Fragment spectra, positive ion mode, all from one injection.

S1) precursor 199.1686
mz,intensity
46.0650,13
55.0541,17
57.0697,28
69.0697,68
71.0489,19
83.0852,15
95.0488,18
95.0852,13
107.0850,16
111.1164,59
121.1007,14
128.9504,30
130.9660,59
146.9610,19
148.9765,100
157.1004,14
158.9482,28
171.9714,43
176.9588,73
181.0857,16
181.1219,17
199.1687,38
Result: C12H23O2+; most likely C12H22O2 as [M+H]+. No structure assigned. Much of the strong signal is not assigned to this ion. Elutes at 17.5 min.

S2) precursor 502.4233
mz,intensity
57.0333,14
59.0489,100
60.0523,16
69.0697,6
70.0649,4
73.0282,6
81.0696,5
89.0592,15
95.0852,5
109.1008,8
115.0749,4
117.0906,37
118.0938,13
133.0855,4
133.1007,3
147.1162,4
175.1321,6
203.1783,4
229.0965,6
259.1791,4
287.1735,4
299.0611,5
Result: C32H56NO3+; most likely C32H52O3 as [M+NH4]+. No structure assigned. Elutes at 17.4 min.
Peaks: 175.1321 C9H19O3+; 147.1162 C11H15+; 117.0906 C6H13O2+; 115.0749 C6H11O2+; 109.1008 C8H13+; 95.0852 C7H11+; 81.0696 C6H9+; 73.0282 C3H5O2+; 69.0697 C5H9+; 59.0489 C3H7O+; 57.0333 C3H5O+

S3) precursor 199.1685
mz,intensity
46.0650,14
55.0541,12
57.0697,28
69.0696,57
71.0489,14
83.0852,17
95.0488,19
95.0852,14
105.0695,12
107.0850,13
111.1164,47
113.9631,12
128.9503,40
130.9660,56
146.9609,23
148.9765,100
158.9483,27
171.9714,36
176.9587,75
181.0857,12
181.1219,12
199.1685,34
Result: C12H23O2+; most likely C12H22O2 as [M+H]+. No structure assigned. Much of the strong signal is not assigned to this ion. Elutes at 17.5 min.

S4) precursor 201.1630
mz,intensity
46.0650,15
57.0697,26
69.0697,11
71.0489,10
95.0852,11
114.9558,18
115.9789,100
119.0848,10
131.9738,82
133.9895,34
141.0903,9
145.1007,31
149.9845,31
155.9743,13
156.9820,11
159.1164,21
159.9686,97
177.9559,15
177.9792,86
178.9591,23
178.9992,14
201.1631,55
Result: Ion formula probably C15H21+. Much of the strong signal is not assigned to this ion. Elutes at 17.5 min.

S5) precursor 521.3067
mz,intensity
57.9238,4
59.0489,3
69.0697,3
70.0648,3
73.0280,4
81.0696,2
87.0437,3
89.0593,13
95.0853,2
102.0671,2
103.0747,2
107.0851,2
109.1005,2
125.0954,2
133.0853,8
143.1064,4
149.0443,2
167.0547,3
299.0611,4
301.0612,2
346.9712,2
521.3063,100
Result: Low-mass fragments fit 149.0443 C5H9O5+, 143.1064 C8H15O2+, 133.0853 C6H13O3+, 125.0954 C8H13O+, 109.1005 C8H13+, 107.0851 C8H11+, 103.0747 C5H11O2+, 95.0853 C7H11+, 89.0593 C4H9O2+, 87.0437 C4H7O2+, 81.0696 C6H9+, 73.0280 C3H5O2+, 70.0648 C4H8N+, 69.0697 C5H9+, 59.0489 C3H7O+. Often a marker: 133.0853 (polyethylene glycol unit), 89.0593 (polyethylene glycol unit), 70.0648 (proline immonium); isomers are possible. Elutes at 17.4 min.

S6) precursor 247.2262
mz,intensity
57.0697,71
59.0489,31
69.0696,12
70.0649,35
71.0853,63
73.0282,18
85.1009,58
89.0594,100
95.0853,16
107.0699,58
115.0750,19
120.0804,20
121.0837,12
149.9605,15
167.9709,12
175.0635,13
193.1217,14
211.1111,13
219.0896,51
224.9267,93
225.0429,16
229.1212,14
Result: Low-mass fragments fit 107.0699 C4H11O3+, 89.0594 C4H9O2+, 85.1009 C6H13+, 71.0853 C5H11+, 59.0489 C3H7O+, 57.0697 C4H9+. Often a marker: 89.0594 (polyethylene glycol unit); isomers are possible. Elutes at 17.4 min.

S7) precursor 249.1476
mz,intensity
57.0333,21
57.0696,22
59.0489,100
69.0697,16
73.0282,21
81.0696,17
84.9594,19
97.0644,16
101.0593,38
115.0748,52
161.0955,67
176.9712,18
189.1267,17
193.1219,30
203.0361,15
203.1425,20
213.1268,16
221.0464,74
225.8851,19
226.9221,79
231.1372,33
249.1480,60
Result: C15H21O3+; most likely C15H20O3 as [M+H]+. No structure assigned. Elutes at 17.5 min.
Peaks: 249.1480 precursor; 231.1372 C15H19O2+ loss of H2O; 213.1268 C15H17O+ loss of 2 H2O; 203.1425 C14H19O+ loss of CH2O2; 193.1219 C12H17O2+ loss of C3H4O; 189.1267 C13H17O+ loss of C2H4O2; 161.0955 C11H13O+ loss of C4H8O2; 115.0748 C6H11O2+; 101.0593 C5H9O2+; 97.0644 C6H9O+; 81.0696 C6H9+; 73.0282 C3H5O2+; 69.0697 C5H9+; 59.0489 C3H7O+; 57.0696 C4H9+; 57.0333 C3H5O+

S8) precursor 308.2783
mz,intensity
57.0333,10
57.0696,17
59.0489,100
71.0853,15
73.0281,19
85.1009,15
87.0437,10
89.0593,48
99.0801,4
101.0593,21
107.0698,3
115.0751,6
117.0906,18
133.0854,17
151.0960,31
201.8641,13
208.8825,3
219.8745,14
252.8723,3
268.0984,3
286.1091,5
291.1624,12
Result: Tentatively 2-[2-(2-decoxyethoxy)ethoxy]ethanol, CCCCCCCCCCOCCOCCOCCO or a related isomer (C16H34O4, [M+NH4]+). Likely class: Organooxygen compounds. Elutes at 17.4 min.
Peaks: 151.0960 C6H15O4+; 117.0906 C6H13O2+; 115.0751 C6H11O2+; 101.0593 C5H9O2+; 87.0437 C4H7O2+; 85.1009 C6H13+; 73.0281 C3H5O2+; 71.0853 C5H11+; 59.0489 C3H7O+; 57.0696 C4H9+; 57.0333 C3H5O+
Chance of each structure for C16H34O4 [M+NH4]+: 2-[2-(2-decoxyethoxy)ethoxy]ethanol, CCCCCCCCCCOCCOCCOCCO: 0.14; other: 0.86

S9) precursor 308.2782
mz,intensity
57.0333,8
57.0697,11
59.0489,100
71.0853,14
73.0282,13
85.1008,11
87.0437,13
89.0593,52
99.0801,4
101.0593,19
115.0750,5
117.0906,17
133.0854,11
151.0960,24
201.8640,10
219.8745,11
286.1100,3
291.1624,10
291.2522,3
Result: Tentatively 2-[2-(2-decoxyethoxy)ethoxy]ethanol, CCCCCCCCCCOCCOCCOCCO or a related isomer (C16H34O4, [M+NH4]+). Likely class: Organooxygen compounds. Elutes at 17.4 min.
Peaks: 151.0960 C6H15O4+; 117.0906 C6H13O2+; 115.0750 C6H11O2+; 101.0593 C5H9O2+; 87.0437 C4H7O2+; 85.1008 C6H13+; 73.0282 C3H5O2+; 71.0853 C5H11+; 59.0489 C3H7O+; 57.0697 C4H9+; 57.0333 C3H5O+
Chance of each structure for C16H34O4 [M+NH4]+: 2-[2-(2-decoxyethoxy)ethoxy]ethanol, CCCCCCCCCCOCCOCCOCCO: 0.14; other: 0.86

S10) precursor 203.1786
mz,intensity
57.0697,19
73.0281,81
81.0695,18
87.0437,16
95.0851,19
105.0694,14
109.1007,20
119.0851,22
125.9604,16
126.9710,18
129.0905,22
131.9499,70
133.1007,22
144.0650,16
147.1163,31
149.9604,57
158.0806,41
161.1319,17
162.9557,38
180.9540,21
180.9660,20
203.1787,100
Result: Ion formula C15H23+; adduct and structure open. Much of the strong signal is not assigned to this ion. Elutes at 17.4 min.

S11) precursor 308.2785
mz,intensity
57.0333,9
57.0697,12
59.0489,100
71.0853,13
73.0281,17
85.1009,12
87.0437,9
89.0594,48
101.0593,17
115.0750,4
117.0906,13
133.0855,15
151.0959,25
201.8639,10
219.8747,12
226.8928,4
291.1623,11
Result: Tentatively 2-[2-(2-decoxyethoxy)ethoxy]ethanol, CCCCCCCCCCOCCOCCOCCO or a related isomer (C16H34O4, [M+NH4]+). Elutes at 17.4 min.
Peaks: 151.0959 C6H15O4+; 117.0906 C6H13O2+; 115.0750 C6H11O2+; 101.0593 C5H9O2+; 87.0437 C4H7O2+; 85.1009 C6H13+; 73.0281 C3H5O2+; 71.0853 C5H11+; 59.0489 C3H7O+; 57.0697 C4H9+; 57.0333 C3H5O+
Chance of each structure for C16H34O4 [M+NH4]+: 2-[2-(2-decoxyethoxy)ethoxy]ethanol, CCCCCCCCCCOCCOCCOCCO: 0.14; other: 0.86

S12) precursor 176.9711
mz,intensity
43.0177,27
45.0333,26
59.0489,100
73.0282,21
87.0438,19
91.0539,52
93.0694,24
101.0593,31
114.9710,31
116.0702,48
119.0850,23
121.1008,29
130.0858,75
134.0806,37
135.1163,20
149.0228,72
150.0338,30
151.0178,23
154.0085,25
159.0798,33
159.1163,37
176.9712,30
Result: No annotation. Elutes at 17.5 min.

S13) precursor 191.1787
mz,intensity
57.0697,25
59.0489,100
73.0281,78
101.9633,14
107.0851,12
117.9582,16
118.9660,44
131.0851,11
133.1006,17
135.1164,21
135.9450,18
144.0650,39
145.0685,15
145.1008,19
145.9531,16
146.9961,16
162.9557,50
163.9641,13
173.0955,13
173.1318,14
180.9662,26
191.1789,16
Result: Ion formula probably C14H23+. This spectrum alone may not be enough to confirm it. Much of the strong signal is not assigned to this ion. Elutes at 17.5 min.

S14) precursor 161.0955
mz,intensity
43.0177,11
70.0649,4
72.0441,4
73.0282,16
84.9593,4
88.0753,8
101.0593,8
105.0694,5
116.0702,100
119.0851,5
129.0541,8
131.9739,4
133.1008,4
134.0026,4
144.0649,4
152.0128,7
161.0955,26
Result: Ion formula probably C11H13O+. Possibly formed in the source. Much of the strong signal is not assigned to this ion. Elutes at 17.4 min.

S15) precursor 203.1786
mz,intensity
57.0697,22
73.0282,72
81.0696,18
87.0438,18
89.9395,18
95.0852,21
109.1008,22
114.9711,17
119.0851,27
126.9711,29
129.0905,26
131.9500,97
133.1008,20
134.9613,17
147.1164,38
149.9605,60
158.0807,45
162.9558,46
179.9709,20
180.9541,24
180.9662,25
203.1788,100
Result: Ion formula C15H23+; adduct and structure open. Much of the strong signal is not assigned to this ion. Elutes at 17.5 min.

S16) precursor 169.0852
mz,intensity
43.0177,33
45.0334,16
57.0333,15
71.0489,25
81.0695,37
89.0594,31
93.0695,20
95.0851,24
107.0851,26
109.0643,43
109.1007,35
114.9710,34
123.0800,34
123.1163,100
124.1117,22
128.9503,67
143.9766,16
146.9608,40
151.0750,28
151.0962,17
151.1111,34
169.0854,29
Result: C9H13O3+; most likely C9H12O3 as [M+H]+. No structure assigned. Elutes at 17.4 min.
Peaks: 169.0854 precursor; 151.0750 C9H11O2+ loss of H2O; 123.0800 C8H11O+ loss of CH2O2; 109.0643 C7H9O+ loss of C2H4O2; 107.0851 C8H11+ loss of CH2O3; 95.0851 C7H11+ loss of C2H2O3; 93.0695 C7H9+ loss of C2H4O3; 89.0594 C4H9O2+ loss of C5H4O; 81.0695 C6H9+ loss of C3H4O3; 71.0489 C4H7O+ loss of C5H6O2; 57.0333 C3H5O+; 45.0334 C2H5O+; 43.0177 C2H3O+

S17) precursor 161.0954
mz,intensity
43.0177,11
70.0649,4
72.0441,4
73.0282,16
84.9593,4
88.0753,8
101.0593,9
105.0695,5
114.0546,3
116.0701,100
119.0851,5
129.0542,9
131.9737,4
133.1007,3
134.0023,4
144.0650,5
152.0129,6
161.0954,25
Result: Ion formula C11H13O+; adduct and structure open. Possibly formed in the source. Much of the strong signal is not assigned to this ion. Elutes at 17.4 min.

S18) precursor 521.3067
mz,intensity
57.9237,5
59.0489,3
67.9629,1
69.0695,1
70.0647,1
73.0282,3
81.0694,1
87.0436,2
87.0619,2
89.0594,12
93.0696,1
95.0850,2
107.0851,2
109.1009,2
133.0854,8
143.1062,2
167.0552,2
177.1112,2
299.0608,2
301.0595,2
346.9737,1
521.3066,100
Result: [M+K]+ of C24H50O9, probably PPG (8), CC(O)COC(C)COC(C)COC(C)COC(C)COC(C)COC(C)COC(C)CO. Another ion of the same compound would help confirm this. Elutes at 17.4 min.
Peaks: 521.3066 precursor; 177.1112 C8H17O4+; 167.0552 C5H11O6+; 143.1062 C8H15O2+; 133.0854 C6H13O3+; 109.1009 C8H13+; 107.0851 C8H11+; 95.0850 C7H11+; 93.0696 C7H9+; 89.0594 C4H9O2+; 87.0436 C4H7O2+; 81.0694 C6H9+; 73.0282 C3H5O2+; 69.0695 C5H9+; 59.0489 C3H7O+

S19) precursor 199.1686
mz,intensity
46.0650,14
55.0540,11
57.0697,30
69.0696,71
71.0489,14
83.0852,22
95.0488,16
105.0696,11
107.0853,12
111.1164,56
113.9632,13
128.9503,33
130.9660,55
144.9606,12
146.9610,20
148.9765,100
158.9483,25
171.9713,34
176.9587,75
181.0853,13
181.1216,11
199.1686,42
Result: C12H23O2+; most likely C12H22O2 as [M+H]+. No structure assigned. Much of the strong signal is not assigned to this ion. Elutes at 17.4 min.

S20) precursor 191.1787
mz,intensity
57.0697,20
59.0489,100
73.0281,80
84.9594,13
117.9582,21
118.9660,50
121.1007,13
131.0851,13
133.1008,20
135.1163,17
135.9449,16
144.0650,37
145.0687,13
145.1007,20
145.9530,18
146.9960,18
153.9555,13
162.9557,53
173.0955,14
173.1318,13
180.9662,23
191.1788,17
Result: Ion formula probably C14H23+. This spectrum alone may not be enough to confirm it. Much of the strong signal is not assigned to this ion. Elutes at 17.5 min.

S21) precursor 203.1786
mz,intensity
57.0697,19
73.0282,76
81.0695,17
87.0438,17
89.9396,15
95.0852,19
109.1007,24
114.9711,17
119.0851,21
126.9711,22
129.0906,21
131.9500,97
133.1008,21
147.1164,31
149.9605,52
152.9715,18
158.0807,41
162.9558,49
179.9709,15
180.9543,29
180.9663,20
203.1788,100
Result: Ion formula C15H23+; adduct and structure open. Much of the strong signal is not assigned to this ion. Elutes at 17.5 min.

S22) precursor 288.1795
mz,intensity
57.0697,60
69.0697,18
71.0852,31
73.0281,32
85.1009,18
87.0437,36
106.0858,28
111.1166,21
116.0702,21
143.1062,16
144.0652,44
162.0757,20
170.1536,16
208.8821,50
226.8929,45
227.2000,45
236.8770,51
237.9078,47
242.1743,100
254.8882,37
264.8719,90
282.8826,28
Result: C14H26NO5+; most likely C14H25NO5 as [M+H]+. No structure assigned. Elutes at 17.5 min.
Peaks: 242.1743 C13H24NO3+ loss of CH2O2; 170.1536 C10H20NO+; 162.0757 C6H12NO4+; 144.0652 C6H10NO3+; 143.1062 C8H15O2+; 116.0702 C5H10NO2+; 111.1166 C8H15+; 106.0858 C4H12NO2+; 87.0437 C4H7O2+; 85.1009 C6H13+; 73.0281 C3H5O2+; 71.0852 C5H11+; 69.0697 C5H9+; 57.0697 C4H9+

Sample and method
Source: Archangium primigenium
Acquired on: Orbitrap Fusion
Method: Orbitrap Fusion
Title: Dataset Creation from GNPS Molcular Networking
